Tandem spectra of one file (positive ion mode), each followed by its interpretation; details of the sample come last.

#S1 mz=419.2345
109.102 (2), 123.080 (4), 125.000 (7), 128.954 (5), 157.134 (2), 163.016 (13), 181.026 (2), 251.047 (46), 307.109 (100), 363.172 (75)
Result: Likely formula C24H35O4P ([M+H]+, ion C24H36O4P+). Class: Organic phosphoric acids and derivatives. Estimated probability 0.87. It comes off at 19.2 min.
Chance of each structure for C24H35O4P [M+H]+: CC(C)(C)c1ccc(OP(=O)(O)Oc2ccccc2C(C)(C)C)c(C(C)(C)C)c1: 8% | CCCCOP(=O)(Oc1ccc(C(C)(C)C)cc1)Oc1ccc(C(C)(C)C)cc1 (in silico): 3% | CC(C)(C)c1cc(C(C)(C)C)c(OP(=O)(O)Oc2ccccc2)c(C(C)(C)C)c1 (in silico): 3% | none of these: 86%
Peak assignments: 123.080: C8H11O+ | 125.000: C2H6O4P+ | 163.016: C5H8O4P+ | 251.047: C12H12O4P+ (C12H24 lost) | 307.109: C16H20O4P+ (C8H16 lost) | 363.172: C20H28O4P+ (C4H8 lost)

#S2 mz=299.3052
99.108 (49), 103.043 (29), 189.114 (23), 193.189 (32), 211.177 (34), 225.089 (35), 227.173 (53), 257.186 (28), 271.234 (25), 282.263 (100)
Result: Ion formula probably C18H39N2O+. Another ion of the same compound would help confirm this. It comes off at 19.5 min.

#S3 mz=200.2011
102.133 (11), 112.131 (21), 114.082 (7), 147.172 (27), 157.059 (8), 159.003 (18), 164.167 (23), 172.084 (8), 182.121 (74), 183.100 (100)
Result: Ion formula probably C12H26NO+. A better scan would help confirm this. Some main peaks are unassigned, so the spectrum may be mixed. It comes off at 17.4 min.

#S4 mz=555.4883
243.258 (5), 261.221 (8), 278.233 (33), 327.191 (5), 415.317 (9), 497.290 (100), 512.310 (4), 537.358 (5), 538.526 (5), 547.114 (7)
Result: Ion formula probably C36H63N2O2+. Another ion of the same compound would help confirm this. Some main peaks are unassigned, so the spectrum may be mixed. It comes off at 19.1 min.

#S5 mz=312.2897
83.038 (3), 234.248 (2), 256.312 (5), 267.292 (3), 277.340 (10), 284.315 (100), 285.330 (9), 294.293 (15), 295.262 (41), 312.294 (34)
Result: Ion formula probably C19H38NO2+. Some main peaks are unassigned, so the spectrum may be mixed. It comes off at 17.4 min.

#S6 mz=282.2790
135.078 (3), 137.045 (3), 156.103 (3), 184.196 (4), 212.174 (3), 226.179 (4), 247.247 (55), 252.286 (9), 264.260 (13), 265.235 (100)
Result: Ion formula probably C18H36NO+. A better scan would help confirm this. Some main peaks are unassigned, so the spectrum may be mixed. It comes off at 19.2 min.

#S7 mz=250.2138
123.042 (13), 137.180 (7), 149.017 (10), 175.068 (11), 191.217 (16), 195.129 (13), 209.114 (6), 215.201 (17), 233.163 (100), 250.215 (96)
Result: Ion formula probably C14H29NNaO+. Another ion of the same compound would help confirm this. Some main peaks are unassigned, so the spectrum may be mixed. It comes off at 18.1 min.

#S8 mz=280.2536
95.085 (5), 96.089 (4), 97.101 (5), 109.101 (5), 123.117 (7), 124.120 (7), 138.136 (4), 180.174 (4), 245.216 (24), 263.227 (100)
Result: Neutral losses: NH3 to 263.227, H2O + NH3 to 245.216. It comes off at 18.5 min.

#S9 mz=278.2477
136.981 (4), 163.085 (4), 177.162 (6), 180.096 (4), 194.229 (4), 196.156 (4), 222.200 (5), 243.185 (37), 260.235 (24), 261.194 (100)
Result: Composition C18H32NO+; not identified further. A better scan would help confirm this. Some main peaks are unassigned, so the spectrum may be mixed. It comes off at 17.7 min.

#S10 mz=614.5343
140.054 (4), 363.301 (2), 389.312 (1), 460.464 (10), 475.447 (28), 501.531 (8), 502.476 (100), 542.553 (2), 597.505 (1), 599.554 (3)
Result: Ion formula probably C36H72NO6+. A better scan would help confirm this. Estimated probability 0.69. It comes off at 19.5 min.
Peak assignments: 502.476: C34H62O2+•

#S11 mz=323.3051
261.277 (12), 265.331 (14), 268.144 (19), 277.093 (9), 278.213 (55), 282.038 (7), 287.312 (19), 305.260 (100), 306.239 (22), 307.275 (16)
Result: Ion formula probably C20H39N2O+. A better scan would help confirm this. Some main peaks are unassigned, so the spectrum may be mixed. It comes off at 19.0 min.

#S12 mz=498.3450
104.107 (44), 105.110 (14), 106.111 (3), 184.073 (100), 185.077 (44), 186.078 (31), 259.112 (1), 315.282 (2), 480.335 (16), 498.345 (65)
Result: Ion formula probably C24H51NO7P+. The selected precursor is its M+2 isotope peak. Estimated probability 0.57. It comes off at 18.7 min.

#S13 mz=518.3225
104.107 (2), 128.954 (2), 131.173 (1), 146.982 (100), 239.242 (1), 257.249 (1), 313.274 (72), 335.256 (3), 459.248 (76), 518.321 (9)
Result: Tentatively the lipid LPC 16:0 (C24H50NO7P, [M+Na]+). Estimated probability 0.64. It comes off at 17.8 min.
Peak assignments: 146.982: C2H5NaO4P+ | 313.274: C19H37O3+ | 459.248: C21H41NaO7P+ (C3H9N lost) | 518.321: precursor

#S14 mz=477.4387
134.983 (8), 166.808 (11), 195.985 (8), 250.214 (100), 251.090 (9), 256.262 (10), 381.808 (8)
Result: Ion formula probably C28H58N2NaO2+. Another ion of the same compound would help confirm this. Estimated probability 0.74. It comes off at 18.1 min.
Peak assignments: 250.214: C14H29NNaO+

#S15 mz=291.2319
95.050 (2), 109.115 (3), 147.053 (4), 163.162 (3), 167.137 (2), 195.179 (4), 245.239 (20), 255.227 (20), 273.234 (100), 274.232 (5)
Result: Composition C19H31O2+; not identified further. A better scan would help confirm this. Some main peaks are unassigned, so the spectrum may be mixed. It comes off at 17.7 min.

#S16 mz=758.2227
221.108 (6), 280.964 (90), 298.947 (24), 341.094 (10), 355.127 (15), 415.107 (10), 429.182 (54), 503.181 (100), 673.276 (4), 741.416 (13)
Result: Reads as siloxane background ion. A better scan would help confirm this. Estimated probability 0.93. It comes off at 17.5 min.

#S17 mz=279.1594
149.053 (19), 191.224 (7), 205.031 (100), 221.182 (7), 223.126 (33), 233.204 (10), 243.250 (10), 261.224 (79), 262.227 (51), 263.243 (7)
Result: Composition C16H23O4+; not identified further. A better scan would help confirm this. Some main peaks are unassigned, so the spectrum may be mixed. It comes off at 17.5 min.

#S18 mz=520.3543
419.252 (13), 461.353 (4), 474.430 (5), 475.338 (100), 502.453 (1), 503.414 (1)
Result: Ion formula probably C30H51NO4P+. A better scan would help confirm this. It comes off at 19.2 min.

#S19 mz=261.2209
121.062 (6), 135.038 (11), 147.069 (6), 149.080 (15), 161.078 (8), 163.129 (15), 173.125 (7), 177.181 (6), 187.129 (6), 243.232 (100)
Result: Composition C18H29O+; not identified further. A better scan would help confirm this. Some main peaks are unassigned, so the spectrum may be mixed. It comes off at 18.9 min.

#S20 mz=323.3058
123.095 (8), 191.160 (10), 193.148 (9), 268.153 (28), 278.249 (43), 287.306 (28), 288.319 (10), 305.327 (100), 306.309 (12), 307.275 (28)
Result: Neutral losses: C2H7N to 278.249. It comes off at 17.9 min.

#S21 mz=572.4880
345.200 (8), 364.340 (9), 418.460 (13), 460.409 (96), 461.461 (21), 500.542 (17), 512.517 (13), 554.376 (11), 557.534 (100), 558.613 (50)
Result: Ion formula probably C33H66NO6+. A better scan would help confirm this. It comes off at 18.7 min.

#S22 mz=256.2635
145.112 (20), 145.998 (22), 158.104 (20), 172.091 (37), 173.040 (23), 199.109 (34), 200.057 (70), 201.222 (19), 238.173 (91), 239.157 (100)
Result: Ion formula probably C16H34NO+. A better scan would help confirm this. It comes off at 17.6 min.

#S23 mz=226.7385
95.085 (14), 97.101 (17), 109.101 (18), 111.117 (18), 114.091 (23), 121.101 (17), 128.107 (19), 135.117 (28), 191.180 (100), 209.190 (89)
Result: Not annotated. It comes off at 18.5 min.

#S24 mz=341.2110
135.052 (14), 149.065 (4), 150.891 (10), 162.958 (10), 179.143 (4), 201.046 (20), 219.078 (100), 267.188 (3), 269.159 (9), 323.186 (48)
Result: Composition C22H29O3+; not identified further. A better scan would help confirm this. Some main peaks are unassigned, so the spectrum may be mixed. It comes off at 17.5 min.

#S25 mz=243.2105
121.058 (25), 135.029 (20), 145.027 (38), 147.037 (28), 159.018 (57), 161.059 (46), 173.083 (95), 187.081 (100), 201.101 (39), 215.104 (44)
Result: Composition C18H27+; not identified further. A better scan would help confirm this. Some main peaks are unassigned, so the spectrum may be mixed. It comes off at 19.0 min.

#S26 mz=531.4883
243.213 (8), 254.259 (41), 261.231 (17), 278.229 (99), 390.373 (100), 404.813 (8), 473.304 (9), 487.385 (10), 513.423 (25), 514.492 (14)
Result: Ion formula probably C34H63N2O2+. A better scan would help confirm this. It comes off at 19.5 min.

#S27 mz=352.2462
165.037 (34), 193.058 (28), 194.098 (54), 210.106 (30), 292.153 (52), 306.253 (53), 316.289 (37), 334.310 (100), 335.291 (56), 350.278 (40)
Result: Ion formula probably C18H35NNaO4+. A better scan would help confirm this. Some main peaks are unassigned, so the spectrum may be mixed. It comes off at 18.1 min.

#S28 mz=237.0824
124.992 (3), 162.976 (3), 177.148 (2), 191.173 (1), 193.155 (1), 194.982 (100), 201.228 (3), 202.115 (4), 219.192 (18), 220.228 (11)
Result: Likely calcium adduct ion: CaC8H21O3S+. A better scan would help confirm this. Estimated probability 0.91. It comes off at 18.6 min.

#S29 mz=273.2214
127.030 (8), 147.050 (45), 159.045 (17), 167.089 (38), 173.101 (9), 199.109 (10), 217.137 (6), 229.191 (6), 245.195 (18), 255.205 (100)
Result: Composition C19H29O+; not identified further. A better scan would help confirm this. Some main peaks are unassigned, so the spectrum may be mixed. It comes off at 17.9 min.

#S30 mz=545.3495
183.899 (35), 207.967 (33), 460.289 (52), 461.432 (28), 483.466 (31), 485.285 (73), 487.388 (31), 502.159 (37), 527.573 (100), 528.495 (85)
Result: Ion formula probably C31H50N2O4P+. Another ion of the same compound would help confirm this. Some main peaks are unassigned, so the spectrum may be mixed. It comes off at 17.7 min.

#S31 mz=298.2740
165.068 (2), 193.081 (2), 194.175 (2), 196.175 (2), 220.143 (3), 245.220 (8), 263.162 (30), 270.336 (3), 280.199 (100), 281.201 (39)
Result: Ion formula probably C18H36NO2+. A better scan would help confirm this. Some main peaks are unassigned, so the spectrum may be mixed. It comes off at 17.4 min.

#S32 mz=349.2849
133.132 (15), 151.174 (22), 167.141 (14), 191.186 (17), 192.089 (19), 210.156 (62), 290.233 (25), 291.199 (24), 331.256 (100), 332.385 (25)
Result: Ion formula probably C21H37N2O2+. A better scan would help confirm this. It comes off at 18.0 min.

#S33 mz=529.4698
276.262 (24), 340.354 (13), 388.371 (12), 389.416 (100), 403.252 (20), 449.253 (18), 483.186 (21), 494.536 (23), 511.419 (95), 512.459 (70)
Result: Ion formula probably C32H62N2NaO2+. Another ion of the same compound would help confirm this. Some main peaks are unassigned, so the spectrum may be mixed. It comes off at 19.4 min.

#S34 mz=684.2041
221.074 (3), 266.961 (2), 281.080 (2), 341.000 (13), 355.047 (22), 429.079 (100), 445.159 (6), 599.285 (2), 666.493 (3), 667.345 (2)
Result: Reads as siloxane background ion. A better scan would help confirm this. Estimated probability 0.93. It comes off at 17.8 min.

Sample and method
Species: Homo sapiens
Acquired on: LTQ Orbitrap Velos
Material: Calu-3 2B4 cells
Method: lipidomics, positive mode
Treatment: icMERS-CoV infection
Time: 12 hours
Data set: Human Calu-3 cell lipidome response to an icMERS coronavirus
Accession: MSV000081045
